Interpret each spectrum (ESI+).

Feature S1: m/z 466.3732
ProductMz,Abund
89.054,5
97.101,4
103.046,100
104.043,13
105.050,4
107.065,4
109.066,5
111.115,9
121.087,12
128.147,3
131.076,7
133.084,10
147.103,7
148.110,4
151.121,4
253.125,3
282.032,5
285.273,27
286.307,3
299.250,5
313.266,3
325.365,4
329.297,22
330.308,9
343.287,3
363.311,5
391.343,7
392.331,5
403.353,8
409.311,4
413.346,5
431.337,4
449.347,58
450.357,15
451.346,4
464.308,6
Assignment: Precursor loses NH3 to 449.347. Small ions: 111.115 C8H15+, 109.066 C7H9O+. No formula scored well. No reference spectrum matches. Retention 1800 s.

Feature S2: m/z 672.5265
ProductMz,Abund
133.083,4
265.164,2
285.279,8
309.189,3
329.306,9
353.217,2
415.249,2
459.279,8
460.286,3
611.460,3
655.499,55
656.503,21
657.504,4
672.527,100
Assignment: [M+NH4]+ of C34H70O11; a weak lead is CCCCCCCCCCCCCCOCCOCCOCCOCCOCCOCCOCCOCCOCCOCCO or something close to it. Retention 1808 s.
Structure candidates for C34H70O11 [M+NH4]+, most likely first: CCCCCCCCCCCCCCOCCOCCOCCOCCOCCOCCOCCOCCOCCOCCO: 54% | none of these: 46%
Fragment ions: 285.279 C18H37O2+ | 309.189 C14H29O7+ | 415.249 C18H39O10+ | 459.279 C20H43O11+ | 655.499 C34H71O11+ (loss of NH3) | 672.527 precursor

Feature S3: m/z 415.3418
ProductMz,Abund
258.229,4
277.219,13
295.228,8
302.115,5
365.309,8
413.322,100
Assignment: Formula candidates: C24H47O5+ 0.28. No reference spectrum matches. Retention 1835 s.

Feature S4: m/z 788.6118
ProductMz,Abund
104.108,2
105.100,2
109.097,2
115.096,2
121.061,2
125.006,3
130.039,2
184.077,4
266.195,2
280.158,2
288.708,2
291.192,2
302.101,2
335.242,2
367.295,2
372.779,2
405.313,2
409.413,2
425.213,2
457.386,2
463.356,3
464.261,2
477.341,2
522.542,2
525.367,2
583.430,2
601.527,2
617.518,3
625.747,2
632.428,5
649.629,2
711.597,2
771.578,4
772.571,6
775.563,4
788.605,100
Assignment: Precursor loses NH3 to 771.578. Small ions: 115.096 C4H11N4+. No formula scored well. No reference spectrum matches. Retention 1818 s.

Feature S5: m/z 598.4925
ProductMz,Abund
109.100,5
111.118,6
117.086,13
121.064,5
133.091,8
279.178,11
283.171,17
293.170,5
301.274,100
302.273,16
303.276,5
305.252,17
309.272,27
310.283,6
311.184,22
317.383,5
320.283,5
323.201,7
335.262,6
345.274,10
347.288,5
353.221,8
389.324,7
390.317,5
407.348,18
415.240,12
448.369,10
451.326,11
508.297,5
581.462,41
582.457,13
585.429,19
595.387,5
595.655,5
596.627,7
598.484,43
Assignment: Precursor loses NH3 to 581.462. Small ions: 111.118 C8H15+. No formula scored well. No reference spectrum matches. Retention 1833 s.

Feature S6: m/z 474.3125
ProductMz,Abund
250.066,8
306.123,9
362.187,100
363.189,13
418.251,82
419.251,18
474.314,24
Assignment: Best ion formula, uncertain: C28H45NO3P+. Retention 1849 s.
Structure candidates for C28H44NO3P [M+H]+, most likely first: CC(C)(C)c1ccc(OP(N)(=O)Oc2ccc(C(C)(C)C)cc2C(C)(C)C)c(C(C)(C)C)c1 (in silico): 13% | none of these: 87%
Fragment ions: 306.123 C16H21NO3P+ (loss of C12H24) | 362.187 C20H29NO3P+ (loss of C8H16) | 418.251 C24H37NO3P+ (loss of C4H8) | 474.314 precursor

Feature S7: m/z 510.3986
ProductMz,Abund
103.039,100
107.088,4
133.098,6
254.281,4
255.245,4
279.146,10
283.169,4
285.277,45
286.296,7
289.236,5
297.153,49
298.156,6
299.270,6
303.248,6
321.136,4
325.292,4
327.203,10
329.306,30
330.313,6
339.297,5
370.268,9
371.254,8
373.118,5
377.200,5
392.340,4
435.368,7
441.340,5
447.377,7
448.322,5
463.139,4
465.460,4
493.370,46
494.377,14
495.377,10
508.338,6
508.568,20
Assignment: Precursor loses NH3 to 493.370. No formula scored well. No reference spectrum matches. Retention 1799 s.

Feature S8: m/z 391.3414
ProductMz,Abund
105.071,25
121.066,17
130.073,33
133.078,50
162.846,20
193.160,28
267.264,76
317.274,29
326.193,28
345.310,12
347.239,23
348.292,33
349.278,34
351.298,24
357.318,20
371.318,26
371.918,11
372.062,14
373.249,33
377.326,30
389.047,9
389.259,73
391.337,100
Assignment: Ion formula C22H47O5+; adduct and structure open. Another ion of the same compound would help confirm this. Much of the strong signal is not assigned to this ion. Retention 1837 s.

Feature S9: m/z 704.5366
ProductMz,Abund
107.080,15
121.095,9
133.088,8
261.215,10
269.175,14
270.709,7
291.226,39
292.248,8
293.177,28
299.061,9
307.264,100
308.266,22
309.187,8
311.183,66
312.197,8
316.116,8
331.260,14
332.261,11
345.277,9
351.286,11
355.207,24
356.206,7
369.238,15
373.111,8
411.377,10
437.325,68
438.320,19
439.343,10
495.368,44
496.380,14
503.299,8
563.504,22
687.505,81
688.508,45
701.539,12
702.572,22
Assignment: Precursor loses NH3 to 687.505. Small ions: 121.095 C4H13N2O2+, 107.080 C3H11N2O2+. No formula scored well. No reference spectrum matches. Retention 1850 s.

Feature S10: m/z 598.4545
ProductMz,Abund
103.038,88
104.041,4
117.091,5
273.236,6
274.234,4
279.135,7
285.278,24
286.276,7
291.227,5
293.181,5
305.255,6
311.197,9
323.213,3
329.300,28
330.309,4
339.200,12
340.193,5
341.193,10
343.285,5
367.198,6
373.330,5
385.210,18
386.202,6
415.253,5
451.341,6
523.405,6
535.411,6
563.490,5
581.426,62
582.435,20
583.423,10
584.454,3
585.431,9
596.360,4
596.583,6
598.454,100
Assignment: Precursor loses NH3 to 581.426. Small ions: 103.038 C4H7O3+. No formula scored well. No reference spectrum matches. Retention 1794 s.

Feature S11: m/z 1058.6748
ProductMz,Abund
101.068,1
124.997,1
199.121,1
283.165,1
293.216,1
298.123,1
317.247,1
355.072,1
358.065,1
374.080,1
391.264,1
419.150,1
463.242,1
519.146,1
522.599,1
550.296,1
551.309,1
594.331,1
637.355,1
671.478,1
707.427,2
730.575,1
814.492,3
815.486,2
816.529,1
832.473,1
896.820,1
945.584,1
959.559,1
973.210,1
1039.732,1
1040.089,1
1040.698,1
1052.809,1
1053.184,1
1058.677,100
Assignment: Likely formula C53H93N7O13 ([M+Na]+, ion C53H93N7NaO13+). Class: Peptidomimetics. Retention 1860 s.
Fragment ions: 317.247 C21H33O2+ | 959.559 C47H80N6NaO13+ (loss of C6H13N) | 1058.677 precursor

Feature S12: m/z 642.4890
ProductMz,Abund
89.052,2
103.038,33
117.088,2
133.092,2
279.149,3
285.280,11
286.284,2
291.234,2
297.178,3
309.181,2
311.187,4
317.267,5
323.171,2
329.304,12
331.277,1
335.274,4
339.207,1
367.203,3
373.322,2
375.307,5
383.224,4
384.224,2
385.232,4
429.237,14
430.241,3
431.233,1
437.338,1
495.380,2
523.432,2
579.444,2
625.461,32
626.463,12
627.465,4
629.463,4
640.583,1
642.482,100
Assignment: Precursor loses NH3 to 625.461. Small ions: 103.038 C4H7O3+. Formula candidates: C38H64N3O5+ 0.11. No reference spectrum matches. Retention 1787 s.

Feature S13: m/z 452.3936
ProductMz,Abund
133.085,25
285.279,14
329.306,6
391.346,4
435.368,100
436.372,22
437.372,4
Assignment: [M+NH4]+ of C24H50O6; a weak lead is CCCCCCCCCCCCCCOCCOCCOCCOCCOCCO or something close to it. Retention 1834 s.
Structure candidates for C24H50O6 [M+NH4]+, most likely first: CCCCCCCCCCCCCCOCCOCCOCCOCCOCCO: 64% | none of these: 36%
Fragment ions: 435.368 C24H51O6+ (loss of NH3)

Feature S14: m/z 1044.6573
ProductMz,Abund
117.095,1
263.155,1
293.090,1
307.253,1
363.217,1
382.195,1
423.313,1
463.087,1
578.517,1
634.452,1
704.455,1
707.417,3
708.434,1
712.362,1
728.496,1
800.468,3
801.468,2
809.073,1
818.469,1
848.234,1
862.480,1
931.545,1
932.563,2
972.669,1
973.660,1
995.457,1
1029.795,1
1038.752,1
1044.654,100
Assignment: [M+Na]+ of C52H91N7O13; a weak lead is Surfactin B, CC(C)CCCCCCCCC1CC(=O)NC(CCC(=O)O)C(=O)NC(CC(C)C)C(=O)NC(CC(C)C)C(=O)NC(C(C)C)C(=O)NC(CC(=O)O)C(=O)NC(CC(C)C)C(=O)NC(CC(C)C)C(=O)O1 or something close to it. Class: Peptidomimetics. Retention 1817 s.

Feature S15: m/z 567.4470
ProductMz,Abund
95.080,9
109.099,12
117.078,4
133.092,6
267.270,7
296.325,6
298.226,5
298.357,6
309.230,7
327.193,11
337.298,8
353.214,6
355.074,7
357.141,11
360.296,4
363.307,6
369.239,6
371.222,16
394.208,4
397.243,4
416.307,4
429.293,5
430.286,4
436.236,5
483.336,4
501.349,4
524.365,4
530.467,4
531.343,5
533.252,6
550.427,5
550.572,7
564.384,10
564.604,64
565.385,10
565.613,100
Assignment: Best ion formula, uncertain: C30H63O9+. Another ion of the same compound would help confirm this. Retention 1825 s.

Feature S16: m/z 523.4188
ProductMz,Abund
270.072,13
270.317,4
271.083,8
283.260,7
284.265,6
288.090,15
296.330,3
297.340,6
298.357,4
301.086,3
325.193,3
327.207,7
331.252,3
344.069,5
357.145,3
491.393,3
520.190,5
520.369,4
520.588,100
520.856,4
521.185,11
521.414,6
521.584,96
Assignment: Best ion formula, uncertain: C28H59O8+. Another ion of the same compound would help confirm this. Much of the strong signal is not assigned to this ion. Retention 1826 s.

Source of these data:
Organism: Bacillus tequilensis
Mass spectrometer: micrOTOF-Q II
Preparation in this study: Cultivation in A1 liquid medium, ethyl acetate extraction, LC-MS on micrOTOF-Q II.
Study design: Marine bacteria isolated from Brazilian waters were grown in A1 liquid medium and extracted with ethyl acetate. The design compares different isolates against a medium-only control.
Sample metadata: medium: A1 liquid medium; extract: ethyl acetate; method: micrOTOF-Q II; material: bacterial culture extract; strain: BRB-191
Data set: Marine Bacteria from Sao / Brazil
Keywords: Marine, Bacteria
Repository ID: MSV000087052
